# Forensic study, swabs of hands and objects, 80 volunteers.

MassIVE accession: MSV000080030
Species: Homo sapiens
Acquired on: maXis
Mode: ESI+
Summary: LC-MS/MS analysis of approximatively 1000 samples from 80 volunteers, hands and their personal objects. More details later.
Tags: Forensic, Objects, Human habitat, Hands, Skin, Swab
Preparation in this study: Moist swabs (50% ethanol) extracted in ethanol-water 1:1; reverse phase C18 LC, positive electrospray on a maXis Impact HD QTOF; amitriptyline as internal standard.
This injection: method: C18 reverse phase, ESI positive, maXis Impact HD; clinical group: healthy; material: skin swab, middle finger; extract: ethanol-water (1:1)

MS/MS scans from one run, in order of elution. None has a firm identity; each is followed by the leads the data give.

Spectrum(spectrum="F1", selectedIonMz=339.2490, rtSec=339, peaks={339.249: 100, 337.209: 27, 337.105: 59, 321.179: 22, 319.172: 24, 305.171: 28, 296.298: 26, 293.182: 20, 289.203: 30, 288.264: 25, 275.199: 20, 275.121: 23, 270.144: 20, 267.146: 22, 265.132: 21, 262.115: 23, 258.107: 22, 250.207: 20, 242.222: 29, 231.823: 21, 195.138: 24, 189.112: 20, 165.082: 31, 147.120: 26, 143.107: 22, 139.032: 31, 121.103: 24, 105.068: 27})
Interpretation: Composition C18H36NaO4+; not identified further. This ion alone may not settle the call. Some main peaks are unassigned, so the spectrum may be mixed.

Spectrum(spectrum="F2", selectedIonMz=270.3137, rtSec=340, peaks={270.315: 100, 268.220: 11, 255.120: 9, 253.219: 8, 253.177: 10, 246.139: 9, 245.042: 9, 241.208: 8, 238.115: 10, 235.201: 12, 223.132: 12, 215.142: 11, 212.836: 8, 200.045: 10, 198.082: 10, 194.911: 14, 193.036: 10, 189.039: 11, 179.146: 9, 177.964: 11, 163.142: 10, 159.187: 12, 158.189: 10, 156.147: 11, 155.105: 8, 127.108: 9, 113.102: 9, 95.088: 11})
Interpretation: Ion formula probably C18H40N+. A better scan would help confirm this.

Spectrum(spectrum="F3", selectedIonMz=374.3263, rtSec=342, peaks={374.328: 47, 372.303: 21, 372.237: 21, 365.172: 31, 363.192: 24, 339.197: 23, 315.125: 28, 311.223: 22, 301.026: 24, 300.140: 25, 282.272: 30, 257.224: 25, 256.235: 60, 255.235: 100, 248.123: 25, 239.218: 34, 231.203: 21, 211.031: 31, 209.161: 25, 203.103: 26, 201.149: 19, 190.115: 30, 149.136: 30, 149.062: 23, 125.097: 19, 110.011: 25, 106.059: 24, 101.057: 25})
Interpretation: Ion formula probably C21H44NO4+. A better scan would help confirm this. Some main peaks are unassigned, so the spectrum may be mixed.
